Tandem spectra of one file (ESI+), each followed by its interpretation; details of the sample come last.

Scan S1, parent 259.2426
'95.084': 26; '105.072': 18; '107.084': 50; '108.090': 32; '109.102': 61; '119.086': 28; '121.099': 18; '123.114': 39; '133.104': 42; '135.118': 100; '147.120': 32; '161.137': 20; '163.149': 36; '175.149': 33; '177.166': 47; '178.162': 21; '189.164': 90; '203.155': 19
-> The ion is C19H31+. Much of the strong signal is not assigned to this ion. Elutes at 7.4 min.

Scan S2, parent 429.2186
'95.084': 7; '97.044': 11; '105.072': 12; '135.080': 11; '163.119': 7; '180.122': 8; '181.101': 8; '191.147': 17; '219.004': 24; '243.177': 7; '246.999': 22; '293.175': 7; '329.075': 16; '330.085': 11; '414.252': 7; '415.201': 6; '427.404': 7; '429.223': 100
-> Tentative composition C30H30NaO+. This ion alone may not settle the call. Much of the strong signal is not assigned to this ion. Elutes at 7.5 min.

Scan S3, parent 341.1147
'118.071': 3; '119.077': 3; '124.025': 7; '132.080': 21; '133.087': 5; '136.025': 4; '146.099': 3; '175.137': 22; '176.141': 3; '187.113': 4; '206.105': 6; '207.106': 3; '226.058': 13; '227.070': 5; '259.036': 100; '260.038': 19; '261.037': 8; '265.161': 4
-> Likely formula C19H20N2S2 ([M+H]+, ion C19H21N2S2+). This scan alone may not settle the call. Elutes at 7.5 min.
Peak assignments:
124.025 = C3H10NS2+
132.080 = C9H10N+
175.137 = C12H17N+•
226.058 = C13H10N2S+•
259.036 = C13H11N2S2+ (loss of C6H10)

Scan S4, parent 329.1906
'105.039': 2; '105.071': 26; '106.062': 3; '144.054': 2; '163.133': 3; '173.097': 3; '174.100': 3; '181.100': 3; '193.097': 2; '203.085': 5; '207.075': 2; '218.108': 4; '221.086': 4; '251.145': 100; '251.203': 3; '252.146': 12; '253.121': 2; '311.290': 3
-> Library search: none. No confident formula. Neutral losses: C6H6 to 251.145. Fragments with one fitting formula: 105.071 C8H9+. Elutes at 7.5 min.

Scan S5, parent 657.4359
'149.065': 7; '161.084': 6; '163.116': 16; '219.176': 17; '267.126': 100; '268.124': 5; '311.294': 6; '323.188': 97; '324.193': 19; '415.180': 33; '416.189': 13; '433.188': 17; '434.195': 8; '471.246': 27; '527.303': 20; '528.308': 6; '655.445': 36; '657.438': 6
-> Tentative composition C39H61O8+. This scan alone may not settle the call. Much of the strong signal is not assigned to this ion. Elutes at 7.5 min.

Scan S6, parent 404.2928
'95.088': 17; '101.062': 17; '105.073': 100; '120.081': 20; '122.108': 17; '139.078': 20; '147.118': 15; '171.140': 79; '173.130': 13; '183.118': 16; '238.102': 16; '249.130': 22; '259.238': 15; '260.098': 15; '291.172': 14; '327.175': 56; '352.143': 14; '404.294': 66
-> Tentative composition C26H39NNaO+. This ion alone may not settle the call. Much of the strong signal is not assigned to this ion. Elutes at 7.6 min.

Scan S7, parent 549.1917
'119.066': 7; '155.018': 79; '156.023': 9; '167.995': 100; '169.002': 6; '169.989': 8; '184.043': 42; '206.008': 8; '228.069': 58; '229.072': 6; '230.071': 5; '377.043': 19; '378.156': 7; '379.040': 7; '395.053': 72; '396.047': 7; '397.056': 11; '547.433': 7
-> Likely formula C27H36N2O4S3 ([M+H]+, ion C27H37N2O4S3+). Elutes at 7.7 min.
Peak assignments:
155.018 = C7H7O2S+
167.995 = C7H6NS2+
184.043 = C8H10NO2S+
206.008 = C10H8NS2+
228.069 = C10H14NO3S+
377.043 = C17H17N2O2S3+
395.053 = C17H19N2O3S3+

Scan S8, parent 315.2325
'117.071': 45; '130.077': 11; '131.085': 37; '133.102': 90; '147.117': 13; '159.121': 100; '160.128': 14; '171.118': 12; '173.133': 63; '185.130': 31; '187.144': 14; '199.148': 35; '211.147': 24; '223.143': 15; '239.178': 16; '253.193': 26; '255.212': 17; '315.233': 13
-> Likely formula C21H30O2 ([M+H]+, ion C21H31O2+). Likely class: Prenol lipids. Elutes at 7.7 min.
Structure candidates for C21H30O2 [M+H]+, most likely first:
Methyl dehydroabietate, COC(=O)C1(C)CCCC2(C)c3ccc(C(C)C)cc3CCC12, p=0.45
not listed, p=0.55
Peak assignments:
130.077 = C10H10+•
131.085 = C10H11+
133.102 = C10H13+
147.117 = C11H15+
171.118 = C13H15+
173.133 = C13H17+
199.148 = C15H19+
211.147 = C16H19+
239.178 = C18H23+ (loss of C3H8O2)
255.212 = C19H27+ (loss of C2H4O2)
315.233 = C21H31O2+ precursor

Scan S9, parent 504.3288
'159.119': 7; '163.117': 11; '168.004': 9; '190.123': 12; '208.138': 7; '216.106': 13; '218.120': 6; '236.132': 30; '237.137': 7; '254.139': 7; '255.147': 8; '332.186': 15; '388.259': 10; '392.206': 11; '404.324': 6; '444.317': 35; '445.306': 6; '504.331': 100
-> The ion is C27H47NNaO6+. This scan alone may not settle the call. Elutes at 7.7 min.

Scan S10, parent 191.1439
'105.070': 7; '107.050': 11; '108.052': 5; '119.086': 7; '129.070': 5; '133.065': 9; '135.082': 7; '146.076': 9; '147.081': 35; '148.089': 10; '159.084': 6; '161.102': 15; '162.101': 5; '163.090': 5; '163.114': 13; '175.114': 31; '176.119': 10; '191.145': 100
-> Tentative composition C13H19O+. This scan alone may not settle the call. Elutes at 7.7 min.

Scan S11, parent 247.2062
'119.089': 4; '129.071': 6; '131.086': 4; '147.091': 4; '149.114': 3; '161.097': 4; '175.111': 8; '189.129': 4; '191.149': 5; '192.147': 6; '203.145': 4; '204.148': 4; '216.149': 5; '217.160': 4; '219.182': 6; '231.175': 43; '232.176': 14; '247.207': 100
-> Tentative composition C17H27O+. Elutes at 7.7 min.
Structure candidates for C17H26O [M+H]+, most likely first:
C=C1C(C)=C(C)C(=O)C(C(C)(C)CC(C)C)=C1C, p=0.11
not listed, p=0.89
Peak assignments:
129.071 = C10H9+
131.086 = C10H11+
161.097 = C11H13O+ (loss of C6H14)
175.111 = C12H15O+ (loss of C5H12)
217.160 = C15H21O+ (loss of C2H6)
231.175 = C16H23O+ (loss of CH4)
247.207 = C17H27O+ precursor

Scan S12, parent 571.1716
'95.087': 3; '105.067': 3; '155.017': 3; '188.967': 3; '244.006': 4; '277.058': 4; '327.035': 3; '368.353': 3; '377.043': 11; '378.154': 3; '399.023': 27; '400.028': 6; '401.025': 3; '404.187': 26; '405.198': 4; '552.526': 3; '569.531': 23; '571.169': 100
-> Tentative composition C27H36N2NaO4S3+. This ion alone may not settle the call. Elutes at 7.7 min.

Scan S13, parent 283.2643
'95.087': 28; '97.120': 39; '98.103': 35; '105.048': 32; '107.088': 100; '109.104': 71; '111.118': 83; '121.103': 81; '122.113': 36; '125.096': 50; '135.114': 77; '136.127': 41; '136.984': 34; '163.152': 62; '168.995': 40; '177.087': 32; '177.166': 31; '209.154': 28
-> Tentative composition C18H35O2+. Much of the strong signal is not assigned to this ion. Elutes at 7.9 min.

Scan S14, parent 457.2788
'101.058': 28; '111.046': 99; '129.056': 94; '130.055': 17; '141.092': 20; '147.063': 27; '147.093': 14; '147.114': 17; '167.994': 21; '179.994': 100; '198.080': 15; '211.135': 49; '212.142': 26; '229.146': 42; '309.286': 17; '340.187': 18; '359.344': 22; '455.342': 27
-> Tentative composition C24H41O8+. This scan alone may not settle the call. Much of the strong signal is not assigned to this ion. Elutes at 7.9 min.

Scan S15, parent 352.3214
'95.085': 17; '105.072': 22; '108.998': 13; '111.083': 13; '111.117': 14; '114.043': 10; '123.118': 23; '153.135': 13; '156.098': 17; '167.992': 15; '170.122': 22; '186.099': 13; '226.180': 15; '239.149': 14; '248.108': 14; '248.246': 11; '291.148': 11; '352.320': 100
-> Tentative composition C22H42NO2+. Much of the strong signal is not assigned to this ion. Elutes at 7.9 min.

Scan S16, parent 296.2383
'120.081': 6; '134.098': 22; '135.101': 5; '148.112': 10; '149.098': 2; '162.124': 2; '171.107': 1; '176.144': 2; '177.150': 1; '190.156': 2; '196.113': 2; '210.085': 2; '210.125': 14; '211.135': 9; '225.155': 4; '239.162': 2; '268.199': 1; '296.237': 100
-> Likely formula C21H29N ([M+H]+, ion C21H30N+). This scan alone may not settle the call. Elutes at 8.0 min.
Peak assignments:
120.081 = C8H10N+
134.098 = C9H12N+
148.112 = C10H14N+
176.144 = C12H18N+
196.113 = C14H14N+
211.135 = C15H17N+•
296.237 = C21H30N+ precursor

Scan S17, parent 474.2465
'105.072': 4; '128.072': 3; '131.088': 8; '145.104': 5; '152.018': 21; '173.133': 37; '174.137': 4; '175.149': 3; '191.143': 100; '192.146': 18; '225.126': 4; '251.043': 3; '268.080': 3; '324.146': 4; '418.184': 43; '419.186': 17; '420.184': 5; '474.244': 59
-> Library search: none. No confident formula. Neutral losses: C4H8 to 418.184. Fragments with one fitting formula: 173.133 C13H17+. Elutes at 8.0 min.

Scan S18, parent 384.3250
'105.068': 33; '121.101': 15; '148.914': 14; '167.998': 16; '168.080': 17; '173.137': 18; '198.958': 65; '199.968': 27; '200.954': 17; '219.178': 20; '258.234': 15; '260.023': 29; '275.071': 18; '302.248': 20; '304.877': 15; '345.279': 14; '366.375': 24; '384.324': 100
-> Tentative composition C26H42NO+. This scan alone may not settle the call. Much of the strong signal is not assigned to this ion. Elutes at 8.1 min.

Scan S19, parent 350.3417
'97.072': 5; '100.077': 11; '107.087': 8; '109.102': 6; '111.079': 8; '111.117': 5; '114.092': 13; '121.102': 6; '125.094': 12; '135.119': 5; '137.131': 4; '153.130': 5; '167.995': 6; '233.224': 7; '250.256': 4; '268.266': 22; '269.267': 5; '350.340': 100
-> Tentative composition C23H44NO+. Elutes at 8.2 min.

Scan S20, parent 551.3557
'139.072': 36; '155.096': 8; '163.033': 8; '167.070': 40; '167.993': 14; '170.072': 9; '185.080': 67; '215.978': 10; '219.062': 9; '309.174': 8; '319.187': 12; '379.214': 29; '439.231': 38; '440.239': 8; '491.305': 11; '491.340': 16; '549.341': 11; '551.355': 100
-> Likely formula C29H52O8 ([M+Na]+, ion C29H52NaO8+). This scan alone may not settle the call. Elutes at 8.2 min.
Peak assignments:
139.072 = C6H12NaO2+
167.070 = C9H11O3+
170.072 = C12H10O+•
185.080 = C9H13O4+
219.062 = C10H12NaO4+
319.187 = C17H28NaO4+
439.231 = C21H36NaO8+
491.340 = C29H47O6+ (loss of H5NaO2)
551.355 = C29H52NaO8+ precursor

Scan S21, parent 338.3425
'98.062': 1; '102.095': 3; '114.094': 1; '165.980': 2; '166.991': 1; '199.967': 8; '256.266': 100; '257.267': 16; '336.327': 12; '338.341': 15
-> The ion is C22H44NO+. Elutes at 8.3 min.

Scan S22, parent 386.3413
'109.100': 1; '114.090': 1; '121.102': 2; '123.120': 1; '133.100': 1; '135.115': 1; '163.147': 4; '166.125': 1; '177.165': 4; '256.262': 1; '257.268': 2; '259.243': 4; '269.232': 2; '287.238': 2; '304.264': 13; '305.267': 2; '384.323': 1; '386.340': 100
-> Tentative composition C26H44NO+. Elutes at 8.3 min.
Structure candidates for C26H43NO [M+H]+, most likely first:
C=C1CCC2C(CC)(CCC3C(C)(C(=O)NC4CCCCC4)CCCC23C)C1, p=0.10
CC1CCC2C(CCC3C2CCC2(C)C(C(=O)NC4CCCCC4)CCC32)C1, p=0.06
C=CC1(C)CCC2C(CCC3C(C)(C(=O)NC4CCCCC4)CCCC23C)C1, p=0.06
not listed, p=0.78
Peak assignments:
114.090 = C6H12NO+
121.102 = C9H13+
133.100 = C10H13+
163.147 = C12H19+
177.165 = C13H21+
256.262 = C16H34NO+
259.243 = C19H31+
287.238 = C20H31O+ (loss of C6H13N)
304.264 = C20H34NO+ (loss of C6H10)
386.340 = C26H44NO+ precursor

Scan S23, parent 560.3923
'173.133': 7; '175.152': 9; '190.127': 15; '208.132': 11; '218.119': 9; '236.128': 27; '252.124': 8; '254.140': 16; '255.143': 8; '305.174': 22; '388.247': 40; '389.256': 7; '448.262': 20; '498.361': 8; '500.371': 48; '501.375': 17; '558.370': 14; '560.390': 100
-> Likely formula C31H55NO6 ([M+Na]+, ion C31H55NNaO6+). Elutes at 8.4 min.
Peak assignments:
173.133 = C13H17+
218.119 = C13H16NO2+
236.128 = C13H18NO3+
252.124 = C13H18NO4+
254.140 = C13H20NO4+
388.247 = C21H35NNaO4+
389.256 = C21H36NNaO4+•
500.371 = C29H51NNaO4+ (loss of C2H4O2)
560.390 = C31H55NNaO6+ precursor

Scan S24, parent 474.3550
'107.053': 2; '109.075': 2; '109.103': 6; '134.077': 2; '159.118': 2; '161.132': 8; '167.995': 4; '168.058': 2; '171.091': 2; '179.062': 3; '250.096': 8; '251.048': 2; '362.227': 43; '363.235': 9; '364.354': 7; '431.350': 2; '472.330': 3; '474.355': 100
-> Tentative composition C29H48NO4+. This scan alone may not settle the call. Elutes at 8.4 min.

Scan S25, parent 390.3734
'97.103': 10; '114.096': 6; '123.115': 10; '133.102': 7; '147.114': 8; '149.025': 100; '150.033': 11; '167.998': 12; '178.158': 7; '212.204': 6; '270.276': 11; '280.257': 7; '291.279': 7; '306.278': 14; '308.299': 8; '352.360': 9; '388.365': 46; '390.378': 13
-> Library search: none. No confident formula. Fragments with one fitting formula: 133.102 C10H13+. Elutes at 8.6 min.

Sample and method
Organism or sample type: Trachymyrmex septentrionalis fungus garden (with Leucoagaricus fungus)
Acquired on: maXis
Study design: Fungus gardens of the ant Trachymyrmex septentrionalis were collected from colonies at several sites and extracted with dichloromethane-methanol. The study is a survey of fungus garden chemistry by LC-MS/MS, with solvent blanks and standard mixes as controls.
Material: fungus garden
Setting: North Carolina (colony collection site)
Health: healthy
Method: UPLC C18 reversed phase, maXis Q-TOF, ESI positive
Extract: dichloromethane-methanol 2:1
Latitude and longitude as deposited: 34.68 N, 78.60 W
Data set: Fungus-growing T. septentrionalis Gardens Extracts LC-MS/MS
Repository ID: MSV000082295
